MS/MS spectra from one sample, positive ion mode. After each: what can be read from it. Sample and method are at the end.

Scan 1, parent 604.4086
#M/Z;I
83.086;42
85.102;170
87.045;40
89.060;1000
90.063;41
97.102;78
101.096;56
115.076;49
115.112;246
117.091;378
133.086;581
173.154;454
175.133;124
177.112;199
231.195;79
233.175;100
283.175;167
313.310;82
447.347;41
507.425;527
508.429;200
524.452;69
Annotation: Tentatively CCCCCCCCCCCCCCCCOCCOCCOCCOCCOCCOCCOS(=O)(=O)O or a related isomer (C28H58O10S, [M+NH4]+). Likely class: Organic sulfuric acids and derivatives. Estimated probability 0.66. RT 392 s.
Ranked candidates for C28H58O10S [M+NH4]+: 0.66 CCCCCCCCCCCCCCCCOCCOCCOCCOCCOCCOCCOS(=O)(=O)O; 0.34 none of these
Peak assignments: 507.425 = C28H59O7+; 313.310 = C20H41O2+; 283.175 = C12H27O7+; 233.175 = C12H25O4+; 231.195 = C13H27O3+; 177.112 = C8H17O4+; 175.133 = C9H19O3+; 173.154 = C10H21O2+; 133.086 = C6H13O3+; 117.091 = C6H13O2+; 115.112 = C7H15O+; 115.076 = C6H11O2+; 101.096 = C6H13O+; 97.102 = C7H13+; 89.060 = C4H9O2+; 87.045 = C4H7O2+; 85.102 = C6H13+; 83.086 = C6H11+

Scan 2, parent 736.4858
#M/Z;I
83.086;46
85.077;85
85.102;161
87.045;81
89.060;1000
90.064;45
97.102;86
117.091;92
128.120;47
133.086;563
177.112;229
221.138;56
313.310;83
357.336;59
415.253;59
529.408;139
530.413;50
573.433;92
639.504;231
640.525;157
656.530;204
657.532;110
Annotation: Tentatively CCCCCCCCCCCCCCCCOCCOCCOCCOCCOCCOCCOCCOCCOCCOS(=O)(=O)O or a related isomer (C34H70O13S, [M+NH4]+). Estimated probability 0.56. RT 404 s.
Ranked candidates for C34H70O13S [M+NH4]+: 0.56 CCCCCCCCCCCCCCCCOCCOCCOCCOCCOCCOCCOCCOCCOCCOS(=O)(=O)O; 0.44 none of these
Peak assignments: 639.504 = C34H71O10+; 415.253 = C18H39O10+; 357.336 = C22H45O3+; 313.310 = C20H41O2+; 221.138 = C10H21O5+; 177.112 = C8H17O4+; 133.086 = C6H13O3+; 117.091 = C6H13O2+; 97.102 = C7H13+; 89.060 = C4H9O2+; 87.045 = C4H7O2+; 85.102 = C6H13+; 83.086 = C6H11+

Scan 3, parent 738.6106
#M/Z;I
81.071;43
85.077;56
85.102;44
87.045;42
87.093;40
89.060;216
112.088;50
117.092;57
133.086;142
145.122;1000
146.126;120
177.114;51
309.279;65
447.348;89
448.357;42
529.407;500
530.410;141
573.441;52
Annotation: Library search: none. No formula scored well. By mass alone: 133.086 C6H13O3+, 89.060 C4H9O2+. Often a marker: 89.060 (polyethylene glycol unit); isomers are possible. RT 386 s.

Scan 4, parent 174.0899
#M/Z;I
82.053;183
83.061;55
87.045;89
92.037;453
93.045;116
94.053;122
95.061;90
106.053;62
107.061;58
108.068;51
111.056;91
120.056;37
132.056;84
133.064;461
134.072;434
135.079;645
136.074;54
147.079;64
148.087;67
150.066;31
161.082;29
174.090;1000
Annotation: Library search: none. No formula scored well. By mass alone: 134.072 C7H8N3+, 132.056 C7H6N3+, 120.056 C6H6N3+, 107.061 C6H7N2+, 95.061 C5H7N2+. RT 394 s.

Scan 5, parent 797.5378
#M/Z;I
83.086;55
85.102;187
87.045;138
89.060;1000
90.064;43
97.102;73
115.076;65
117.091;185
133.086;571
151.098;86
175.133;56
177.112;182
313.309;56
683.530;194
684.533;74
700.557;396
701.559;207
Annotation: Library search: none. No formula scored well. By mass alone: 133.086 C6H13O3+, 117.091 C6H13O2+, 115.076 C6H11O2+, 97.102 C7H13+, 89.060 C4H9O2+, 87.045 C4H7O2+, 85.102 C6H13+, 83.086 C6H11+. Often a marker: 133.086 (polyethylene glycol unit), 89.060 (polyethylene glycol unit); isomers are possible. RT 396 s.

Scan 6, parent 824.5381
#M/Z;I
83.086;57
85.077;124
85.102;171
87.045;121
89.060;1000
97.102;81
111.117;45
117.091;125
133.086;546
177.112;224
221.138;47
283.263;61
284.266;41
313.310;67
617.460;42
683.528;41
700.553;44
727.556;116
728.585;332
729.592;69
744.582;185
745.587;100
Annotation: Likely formula C38H78O15S ([M+NH4]+, ion C38H82NO15S+). Estimated probability 0.72. RT 396 s.
Ranked candidates for C38H78O15S [M+NH4]+: 0.16 CCCCCCCCCCCCCCCCOCCOCCOCCOCCOCCOCCOCCOCCOCCOCCOCCOS(=O)(=O)O (in silico); 0.84 none of these
Peak assignments: 727.556 = C38H79O12+; 313.310 = C20H41O2+; 283.263 = C18H35O2+; 221.138 = C10H21O5+; 177.112 = C8H17O4+; 133.086 = C6H13O3+; 117.091 = C6H13O2+; 111.117 = C8H15+; 97.102 = C7H13+; 89.060 = C4H9O2+; 87.045 = C4H7O2+; 85.102 = C6H13+; 83.086 = C6H11+

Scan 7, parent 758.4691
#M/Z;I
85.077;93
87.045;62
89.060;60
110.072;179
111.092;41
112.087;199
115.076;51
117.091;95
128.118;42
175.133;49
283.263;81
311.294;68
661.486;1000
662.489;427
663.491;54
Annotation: Best ion formula, uncertain: C34H73NNaO13S+. This ion alone may not settle the call. Estimated probability 0.70. RT 395 s.
Peak assignments: 661.486 = C34H70NaO10+; 311.294 = C20H39O2+; 283.263 = C18H35O2+; 175.133 = C9H19O3+; 117.091 = C6H13O2+; 115.076 = C6H11O2+; 89.060 = C4H9O2+; 87.045 = C4H7O2+

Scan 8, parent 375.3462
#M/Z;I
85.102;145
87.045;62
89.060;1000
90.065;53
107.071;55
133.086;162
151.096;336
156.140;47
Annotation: Tentatively 2-[2-(2-hexadecoxyethoxy)ethoxy]ethanol, CCCCCCCCCCCCCCCCOCCOCCOCCO or a related isomer (C22H46O4, [M+H]+). Likely class: Organooxygen compounds. Estimated probability 0.68. RT 396 s.
Ranked candidates for C22H46O4 [M+H]+: 0.68 2-[2-(2-hexadecoxyethoxy)ethoxy]ethanol, CCCCCCCCCCCCCCCCOCCOCCOCCO; 0.32 none of these
Peak assignments: 151.096 = C6H15O4+; 85.102 = C6H13+

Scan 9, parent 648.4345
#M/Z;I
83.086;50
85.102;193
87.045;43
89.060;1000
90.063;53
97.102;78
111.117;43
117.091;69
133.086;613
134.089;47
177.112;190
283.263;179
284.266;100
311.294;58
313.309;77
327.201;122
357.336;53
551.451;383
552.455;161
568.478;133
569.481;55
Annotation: Likely formula C30H62O11S ([M+NH4]+, ion C30H66NO11S+). Estimated probability 0.78. RT 397 s.
Ranked candidates for C30H62O11S [M+NH4]+: 0.50 CCCCCCCCCCCCCCCCOCCOCCOCCOCCOCCOCCOCCOS(=O)(=O)O; 0.50 none of these
Peak assignments: 551.451 = C30H63O8+; 357.336 = C22H45O3+; 327.201 = C14H31O8+; 313.309 = C20H41O2+; 311.294 = C20H39O2+; 283.263 = C18H35O2+; 177.112 = C8H17O4+; 133.086 = C6H13O3+; 117.091 = C6H13O2+; 111.117 = C8H15+; 97.102 = C7H13+; 89.060 = C4H9O2+; 87.045 = C4H7O2+; 85.102 = C6H13+; 83.086 = C6H11+

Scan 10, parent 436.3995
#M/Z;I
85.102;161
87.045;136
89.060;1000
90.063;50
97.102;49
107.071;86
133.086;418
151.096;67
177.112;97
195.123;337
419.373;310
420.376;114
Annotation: Likely 2-[2-[2-(2-hexadecoxyethoxy)ethoxy]ethoxy]ethanol, CCCCCCCCCCCCCCCCOCCOCCOCCOCCO or a close isomer (C24H50O5, [M+NH4]+). Estimated probability 0.72. RT 393 s.
Ranked candidates for C24H50O5 [M+NH4]+: 0.72 2-[2-[2-(2-hexadecoxyethoxy)ethoxy]ethoxy]ethanol, CCCCCCCCCCCCCCCCOCCOCCOCCOCCO; 0.28 none of these
Peak assignments: 419.373 = C24H51O5+; 195.123 = C8H19O5+; 151.096 = C6H15O4+; 107.071 = C4H11O3+; 97.102 = C7H13+; 87.045 = C4H7O2+; 85.102 = C6H13+

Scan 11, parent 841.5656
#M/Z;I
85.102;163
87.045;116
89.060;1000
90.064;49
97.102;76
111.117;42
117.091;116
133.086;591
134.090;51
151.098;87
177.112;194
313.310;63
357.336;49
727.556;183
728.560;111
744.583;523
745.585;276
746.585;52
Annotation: Best ion formula, uncertain: C38H85N2O15S+. This ion alone may not settle the call. Estimated probability 0.73. RT 395 s.
Peak assignments: 357.336 = C22H45O3+; 313.310 = C20H41O2+; 177.112 = C8H17O4+; 133.086 = C6H13O3+; 117.091 = C6H13O2+; 111.117 = C8H15+; 97.102 = C7H13+; 89.060 = C4H9O2+; 87.045 = C4H7O2+; 85.102 = C6H13+

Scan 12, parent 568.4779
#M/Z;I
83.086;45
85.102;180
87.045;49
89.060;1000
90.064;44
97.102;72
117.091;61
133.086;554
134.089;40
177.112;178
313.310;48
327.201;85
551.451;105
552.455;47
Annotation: Tentatively CCCCCCCCCCCCCCCCOCCOCCOCCOCCOCCOCCOCCO or a related isomer (C30H62O8, [M+NH4]+). Likely class: Organooxygen compounds. Estimated probability 0.70. RT 391 s.
Ranked candidates for C30H62O8 [M+NH4]+: 0.70 CCCCCCCCCCCCCCCCOCCOCCOCCOCCOCCOCCOCCO; 0.30 none of these
Peak assignments: 551.451 = C30H63O8+; 327.201 = C14H31O8+; 117.091 = C6H13O2+; 97.102 = C7H13+; 87.045 = C4H7O2+; 85.102 = C6H13+; 83.086 = C6H11+

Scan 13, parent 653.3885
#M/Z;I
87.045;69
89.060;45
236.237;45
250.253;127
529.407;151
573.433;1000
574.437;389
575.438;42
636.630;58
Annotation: Best ion formula, uncertain: C30H62NaO11S+. This ion alone may not settle the call. Estimated probability 0.72. RT 402 s.
Peak assignments: 573.433 = C30H62NaO8+; 529.407 = C28H58NaO7+; 89.060 = C4H9O2+; 87.045 = C4H7O2+

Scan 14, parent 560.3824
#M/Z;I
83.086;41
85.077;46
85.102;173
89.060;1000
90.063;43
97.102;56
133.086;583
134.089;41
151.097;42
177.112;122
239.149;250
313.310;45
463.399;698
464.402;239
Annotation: Tentatively CCCCCCCCCCCCCCCCOCCOCCOCCOCCOCCOS(=O)(=O)O or a related isomer (C26H54O9S, [M+NH4]+). Estimated probability 0.55. RT 391 s.
Ranked candidates for C26H54O9S [M+NH4]+: 0.55 CCCCCCCCCCCCCCCCOCCOCCOCCOCCOCCOS(=O)(=O)O; 0.05 CCCCCCCCC(CCCCCC)COCCOCCOCCOCCOCCOS(=O)(=O)O; 0.40 none of these
Peak assignments: 463.399 = C26H55O6+; 313.310 = C20H41O2+; 239.149 = C10H23O6+; 177.112 = C8H17O4+; 151.097 = C6H15O4+; 133.086 = C6H13O3+; 97.102 = C7H13+; 89.060 = C4H9O2+; 85.102 = C6H13+; 83.086 = C6H11+

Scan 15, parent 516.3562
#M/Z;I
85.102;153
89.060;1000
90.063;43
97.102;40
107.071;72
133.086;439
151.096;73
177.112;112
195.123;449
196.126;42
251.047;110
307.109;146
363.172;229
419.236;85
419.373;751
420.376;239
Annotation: Tentatively CCCCCCCCCCCCCCCCOCCOCCOCCOCCOS(=O)(=O)O or a related isomer (C24H50O8S, [M+NH4]+). Estimated probability 0.61. RT 388 s.
Ranked candidates for C24H50O8S [M+NH4]+: 0.61 CCCCCCCCCCCCCCCCOCCOCCOCCOCCOS(=O)(=O)O; 0.39 none of these
Peak assignments: 419.373 = C24H51O5+; 195.123 = C8H19O5+; 177.112 = C8H17O4+; 151.096 = C6H15O4+; 133.086 = C6H13O3+; 107.071 = C4H11O3+; 97.102 = C7H13+; 89.060 = C4H9O2+; 85.102 = C6H13+

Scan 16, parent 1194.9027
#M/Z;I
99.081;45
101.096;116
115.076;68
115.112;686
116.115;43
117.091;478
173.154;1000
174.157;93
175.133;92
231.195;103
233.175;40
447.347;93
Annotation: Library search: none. No formula scored well. By mass alone: 117.091 C6H13O2+, 115.112 C7H15O+, 115.076 C6H11O2+, 101.096 C6H13O+. RT 393 s.

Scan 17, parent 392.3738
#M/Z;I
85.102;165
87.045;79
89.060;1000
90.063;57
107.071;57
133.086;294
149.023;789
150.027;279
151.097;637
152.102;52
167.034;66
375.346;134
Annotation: Best ion formula, uncertain: C22H50NO4+. Estimated probability 0.70. RT 387 s.
Ranked candidates for C22H46O4 [M+NH4]+: 0.41 2-[2-(2-hexadecoxyethoxy)ethoxy]ethanol, CCCCCCCCCCCCCCCCOCCOCCOCCO; 0.59 none of these
Peak assignments: 375.346 = C22H47O4+; 151.097 = C6H15O4+; 107.071 = C4H11O3+; 87.045 = C4H7O2+; 85.102 = C6H13+

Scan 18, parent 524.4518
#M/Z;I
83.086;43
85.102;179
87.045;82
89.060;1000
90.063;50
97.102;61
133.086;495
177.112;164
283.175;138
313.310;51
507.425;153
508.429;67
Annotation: Tentatively CCCCCCCCCCCCCCCCOCCOCCOCCOCCOCCOCCO or a related isomer (C28H58O7, [M+NH4]+). Likely class: Organooxygen compounds. Estimated probability 0.57. RT 396 s.
Ranked candidates for C28H58O7 [M+NH4]+: 0.57 CCCCCCCCCCCCCCCCOCCOCCOCCOCCOCCOCCO; 0.43 none of these
Peak assignments: 507.425 = C28H59O7+; 283.175 = C12H27O7+; 97.102 = C7H13+; 87.045 = C4H7O2+; 85.102 = C6H13+; 83.086 = C6H11+

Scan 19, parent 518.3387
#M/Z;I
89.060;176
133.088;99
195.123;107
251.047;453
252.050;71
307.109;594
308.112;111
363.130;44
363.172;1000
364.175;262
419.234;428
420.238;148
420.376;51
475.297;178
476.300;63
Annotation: Best ion formula, uncertain: C30H49NO4P+. Estimated probability 0.70. RT 384 s.
Peak assignments: 475.297 = C28H44O4P+; 419.234 = C24H36O4P+; 363.172 = C20H28O4P+; 307.109 = C16H20O4P+; 251.047 = C12H12O4P+

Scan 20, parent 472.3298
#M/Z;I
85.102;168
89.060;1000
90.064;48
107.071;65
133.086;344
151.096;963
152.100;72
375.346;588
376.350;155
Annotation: Tentatively 2-[2-(2-hexadecoxyethoxy)ethoxy]ethyl hydrogen sulfate, CCCCCCCCCCCCCCCCOCCOCCOCCOS(=O)(=O)O or a related isomer (C22H46O7S, [M+NH4]+). Likely class: Organic sulfuric acids and derivatives. Estimated probability 0.65. RT 386 s.
Ranked candidates for C22H46O7S [M+NH4]+: 0.65 2-[2-(2-hexadecoxyethoxy)ethoxy]ethyl hydrogen sulfate, CCCCCCCCCCCCCCCCOCCOCCOCCOS(=O)(=O)O; 0.35 none of these
Peak assignments: 375.346 = C22H47O4+; 151.096 = C6H15O4+; 133.086 = C6H13O3+; 107.071 = C4H11O3+; 89.060 = C4H9O2+; 85.102 = C6H13+

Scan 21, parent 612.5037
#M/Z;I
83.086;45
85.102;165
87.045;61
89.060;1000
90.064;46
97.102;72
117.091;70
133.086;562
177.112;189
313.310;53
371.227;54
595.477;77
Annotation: Tentatively CCCCCCCCCCCCCCCCOCCOCCOCCOCCOCCOCCOCCOCCO or a related isomer (C32H66O9, [M+NH4]+). Likely class: Organooxygen compounds. Estimated probability 0.54. RT 394 s.
Ranked candidates for C32H66O9 [M+NH4]+: 0.54 CCCCCCCCCCCCCCCCOCCOCCOCCOCCOCCOCCOCCOCCO; 0.46 none of these
Peak assignments: 595.477 = C32H67O9+; 371.227 = C16H35O9+; 313.310 = C20H41O2+; 117.091 = C6H13O2+; 97.102 = C7H13+; 87.045 = C4H7O2+; 85.102 = C6H13+; 83.086 = C6H11+

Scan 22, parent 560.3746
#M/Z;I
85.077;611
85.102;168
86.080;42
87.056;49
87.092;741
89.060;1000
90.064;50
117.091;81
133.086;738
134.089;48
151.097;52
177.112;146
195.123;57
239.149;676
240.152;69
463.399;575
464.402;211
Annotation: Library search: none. No formula scored well. By mass alone: 133.086 C6H13O3+, 117.091 C6H13O2+, 89.060 C4H9O2+, 87.092 C4H11N2+, 85.102 C6H13+, 85.077 C4H9N2+. Often a marker: 133.086 (polyethylene glycol unit), 89.060 (polyethylene glycol unit); isomers are possible. RT 386 s.

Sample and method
Listed for the study as a whole: Homo sapiens, environmental samples
Mass spectrometer: Orbitrap (Q-Exactive)
Study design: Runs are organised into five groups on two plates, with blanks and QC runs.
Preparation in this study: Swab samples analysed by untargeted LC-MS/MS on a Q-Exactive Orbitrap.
Material: swab
MassIVE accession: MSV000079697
